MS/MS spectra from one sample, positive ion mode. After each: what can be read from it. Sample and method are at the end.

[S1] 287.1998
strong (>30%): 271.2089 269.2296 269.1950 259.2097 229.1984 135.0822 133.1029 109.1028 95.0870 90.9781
No confident formula. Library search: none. Retention time: 358 s.

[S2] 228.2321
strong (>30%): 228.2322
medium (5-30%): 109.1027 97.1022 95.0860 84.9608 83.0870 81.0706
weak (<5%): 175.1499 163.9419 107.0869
Ion formula probably C14H30NO+. Retention time: 359 s.

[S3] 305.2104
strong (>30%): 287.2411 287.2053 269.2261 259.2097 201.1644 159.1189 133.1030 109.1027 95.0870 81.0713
No confident formula. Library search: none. Retention time: 361 s.

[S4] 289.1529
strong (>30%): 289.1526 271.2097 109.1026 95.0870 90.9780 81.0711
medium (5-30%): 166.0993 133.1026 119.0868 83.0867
No confident formula. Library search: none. Retention time: 361 s.

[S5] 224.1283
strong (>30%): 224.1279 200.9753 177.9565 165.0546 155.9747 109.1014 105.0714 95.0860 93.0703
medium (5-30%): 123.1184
Ion formula probably C12H18NO3+. This scan alone may not settle the call. Retention time: 362 s.

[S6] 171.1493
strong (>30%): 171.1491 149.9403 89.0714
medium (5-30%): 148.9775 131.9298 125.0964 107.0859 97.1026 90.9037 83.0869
Likely formula C9H18N2O ([M+H]+, ion C9H19N2O+). Retention time: 364 s.
Annotated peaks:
- 171.1491 = C9H19N2O+ precursor
- 125.0964 = C8H13O+ loss of CH6N2
- 107.0859 = C8H11+ loss of CH8N2O
- 89.0714 = C3H9N2O+ loss of C6H10

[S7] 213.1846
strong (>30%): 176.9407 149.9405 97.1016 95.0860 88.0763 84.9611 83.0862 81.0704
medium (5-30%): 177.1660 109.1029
Ion formula C13H25O2+; adduct and structure open. Retention time: 364 s.

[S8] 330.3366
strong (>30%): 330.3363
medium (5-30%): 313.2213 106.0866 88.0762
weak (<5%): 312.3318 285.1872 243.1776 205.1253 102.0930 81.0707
Ion formula C20H44NO2+; adduct and structure open. Retention time: 367 s.

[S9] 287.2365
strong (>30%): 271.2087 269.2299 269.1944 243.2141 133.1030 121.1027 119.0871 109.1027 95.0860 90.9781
By mass alone: 95.0860 C7H11+. No confident formula. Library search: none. Retention time: 368 s.

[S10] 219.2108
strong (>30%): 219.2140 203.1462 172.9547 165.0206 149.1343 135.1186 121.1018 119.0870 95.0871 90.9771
Ion formula C16H27+; adduct and structure open. This scan alone may not settle the call. Retention time: 368 s.

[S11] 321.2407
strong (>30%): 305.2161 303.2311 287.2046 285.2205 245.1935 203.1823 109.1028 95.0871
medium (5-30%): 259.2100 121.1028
Neutral losses: H2O to 303.2311, 2 H2O to 285.2205. No confident formula. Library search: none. Retention time: 370 s.

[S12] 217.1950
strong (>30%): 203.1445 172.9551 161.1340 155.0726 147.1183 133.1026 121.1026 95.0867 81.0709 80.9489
Ion formula probably C16H25+. Retention time: 374 s.

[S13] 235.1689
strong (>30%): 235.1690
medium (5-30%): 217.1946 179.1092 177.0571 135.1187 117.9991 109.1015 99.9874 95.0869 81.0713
Ion formula probably C15H23O2+. Retention time: 375 s.

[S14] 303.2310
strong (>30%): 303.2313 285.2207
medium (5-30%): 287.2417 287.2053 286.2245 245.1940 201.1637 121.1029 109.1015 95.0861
Ion formula C20H31O2+; adduct and structure open. Retention time: 376 s.

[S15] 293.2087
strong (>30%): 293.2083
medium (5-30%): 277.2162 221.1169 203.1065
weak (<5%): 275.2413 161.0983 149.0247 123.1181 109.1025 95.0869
Ion formula C16H30NaO3+; adduct and structure open. This ion alone may not settle the call. Retention time: 377 s.

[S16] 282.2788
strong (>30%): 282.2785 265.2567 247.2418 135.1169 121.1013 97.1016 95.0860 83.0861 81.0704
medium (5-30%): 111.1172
Neutral losses: H2O + NH3 to 247.2418. By mass alone: 111.1172 C8H15+, 97.1016 C7H13+, 95.0860 C7H11+, 83.0861 C6H11+, 81.0704 C6H9+. Formula candidates: C18H36NO+, score 0.47. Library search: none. Retention time: 377 s.

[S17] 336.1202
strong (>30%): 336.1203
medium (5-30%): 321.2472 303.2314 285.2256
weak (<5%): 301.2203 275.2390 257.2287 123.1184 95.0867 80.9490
Ion formula C18H19NNaO4+; adduct and structure open. This ion alone may not settle the call. Retention time: 378 s.

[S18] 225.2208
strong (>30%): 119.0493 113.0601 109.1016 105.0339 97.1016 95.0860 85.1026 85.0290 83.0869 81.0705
Ion formula probably C15H29O+. This scan alone may not settle the call. Retention time: 378 s.

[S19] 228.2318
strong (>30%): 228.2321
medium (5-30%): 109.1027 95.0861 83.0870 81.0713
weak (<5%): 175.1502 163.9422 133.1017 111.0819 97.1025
Ion formula C14H30NO+; adduct and structure open. This scan alone may not settle the call. Retention time: 380 s.

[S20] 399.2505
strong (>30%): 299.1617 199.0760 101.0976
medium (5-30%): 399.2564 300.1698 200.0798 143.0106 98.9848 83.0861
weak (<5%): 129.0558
[M+H]+ of C18H39O7P, probably Tri(butoxyethyl)phosphate, CCCCOCCOP(=O)(OCCOCCCC)OCCOCCCC. Retention time: 383 s.

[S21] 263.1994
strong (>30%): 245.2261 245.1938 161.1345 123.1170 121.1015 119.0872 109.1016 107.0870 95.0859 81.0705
By mass alone: 123.1170 C9H15+, 121.1015 C9H13+, 109.1016 C8H13+, 95.0859 C7H11+, 81.0705 C6H9+. Formula candidates: C17H27O2+, score 0.10. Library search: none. Retention time: 383 s.

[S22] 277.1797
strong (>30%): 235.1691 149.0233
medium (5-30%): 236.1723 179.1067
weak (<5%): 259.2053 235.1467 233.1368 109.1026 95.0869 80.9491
Neutral losses: C2H2O to 235.1691. Formula candidates: C17H25O3+, score 0.77. Assuming C17H25O3+: fragments: 235.1691 C15H23O2+, 179.1067 C11H15O2+, 149.0233 C8H5O3+. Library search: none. Retention time: 384 s.

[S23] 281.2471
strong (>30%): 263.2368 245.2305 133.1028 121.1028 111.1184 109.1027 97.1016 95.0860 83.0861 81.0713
Ion formula C18H33O2+; adduct and structure open. This scan alone may not settle the call. Retention time: 384 s.

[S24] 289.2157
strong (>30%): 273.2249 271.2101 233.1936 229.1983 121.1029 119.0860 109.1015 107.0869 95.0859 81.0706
By mass alone: 119.0860 C9H11+, 109.1015 C8H13+, 95.0859 C7H11+, 81.0706 C6H9+. No confident formula. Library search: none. Retention time: 384 s.

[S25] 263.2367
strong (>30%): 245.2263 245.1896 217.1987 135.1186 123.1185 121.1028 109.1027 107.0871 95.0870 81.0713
Neutral losses: H2O to 245.2263. No confident formula. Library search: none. Retention time: 385 s.

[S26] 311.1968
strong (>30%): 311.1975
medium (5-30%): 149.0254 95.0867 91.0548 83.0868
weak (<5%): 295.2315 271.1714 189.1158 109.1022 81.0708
Ion formula probably C19H28NaO2+. This ion alone may not settle the call. Retention time: 386 s.

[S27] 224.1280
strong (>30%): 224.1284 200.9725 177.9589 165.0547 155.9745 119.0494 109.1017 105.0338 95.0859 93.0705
Ion formula probably C12H18NO3+. Retention time: 386 s.

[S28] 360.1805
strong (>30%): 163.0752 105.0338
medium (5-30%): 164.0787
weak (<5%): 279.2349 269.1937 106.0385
Tentatively Di(propylene glycol) dibenzoate, CC(COCC(C)OC(=O)c1ccccc1)OC(=O)c1ccccc1 (C20H22O5, [M+NH4]+). Class: Benzene and substituted derivatives. Retention time: 387 s.
Annotated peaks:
- 163.0752 = C10H11O2+
- 105.0338 = C7H5O+
Candidates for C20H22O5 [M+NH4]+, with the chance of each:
- Di(propylene glycol) dibenzoate, CC(COCC(C)OC(=O)c1ccccc1)OC(=O)c1ccccc1: 63%
- 2-(2-benzoyloxypropoxy)propyl benzoate, CC(COC(=O)c1ccccc1)OCC(C)OC(=O)c1ccccc1: 14%
- 2-(1-benzoyloxypropan-2-yloxy)propyl benzoate, CC(COC(=O)c1ccccc1)OC(C)COC(=O)c1ccccc1: 6%
- 3-(3-benzoyloxypropoxy)propyl benzoate, O=C(OCCCOCCCOC(=O)c1ccccc1)c1ccccc1: 4%
- other: 13%

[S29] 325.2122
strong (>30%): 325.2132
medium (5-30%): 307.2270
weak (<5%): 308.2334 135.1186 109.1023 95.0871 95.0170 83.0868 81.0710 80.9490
Ion formula probably C20H30NaO2+. This ion alone may not settle the call. Retention time: 388 s.

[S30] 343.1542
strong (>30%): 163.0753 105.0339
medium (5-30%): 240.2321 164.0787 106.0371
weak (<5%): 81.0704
Tentatively Di(propylene glycol) dibenzoate, CC(COCC(C)OC(=O)c1ccccc1)OC(=O)c1ccccc1 (C20H22O5, [M+H]+). Retention time: 388 s.
Annotated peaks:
- 163.0753 = C10H11O2+
- 105.0339 = C7H5O+
Candidates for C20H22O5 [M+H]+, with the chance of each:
- Di(propylene glycol) dibenzoate, CC(COCC(C)OC(=O)c1ccccc1)OC(=O)c1ccccc1: 61%
- 2-(2-benzoyloxypropoxy)propyl benzoate, CC(COC(=O)c1ccccc1)OCC(C)OC(=O)c1ccccc1: 11%
- 3-(3-benzoyloxypropoxy)propyl benzoate, O=C(OCCCOCCCOC(=O)c1ccccc1)c1ccccc1: 10%
- 2-(1-benzoyloxypropan-2-yloxy)propyl benzoate, CC(COC(=O)c1ccccc1)OC(C)COC(=O)c1ccccc1: 9%
- other: 9%

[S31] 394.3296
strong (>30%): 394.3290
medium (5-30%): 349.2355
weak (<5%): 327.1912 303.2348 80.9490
Ion formula probably C22H45NNaO3+. This ion alone may not settle the call. Retention time: 390 s.

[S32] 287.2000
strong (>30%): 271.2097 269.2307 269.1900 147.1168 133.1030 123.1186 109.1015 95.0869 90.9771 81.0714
Neutral losses: H2O to 269.1900. By mass alone: 147.1168 C11H15+, 109.1015 C8H13+. No confident formula. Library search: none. Retention time: 390 s.

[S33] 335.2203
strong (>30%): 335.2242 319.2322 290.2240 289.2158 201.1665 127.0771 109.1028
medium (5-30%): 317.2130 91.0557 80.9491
Ion formula probably C20H31O4+. This spectrum alone may not be enough to confirm it. Retention time: 391 s.

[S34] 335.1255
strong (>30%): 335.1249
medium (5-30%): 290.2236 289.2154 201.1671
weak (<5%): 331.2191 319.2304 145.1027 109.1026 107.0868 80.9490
Ion formula C19H20NaO4+; adduct and structure open. This ion alone may not settle the call. Retention time: 392 s.

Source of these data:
Acquired on: Q Exactive
Preparation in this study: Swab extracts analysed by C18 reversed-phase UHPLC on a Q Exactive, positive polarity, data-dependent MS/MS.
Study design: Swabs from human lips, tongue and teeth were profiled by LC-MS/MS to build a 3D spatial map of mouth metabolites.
Method: C18 RP-UHPLC, Q Exactive, positive mode
Run type: standard
Dataset: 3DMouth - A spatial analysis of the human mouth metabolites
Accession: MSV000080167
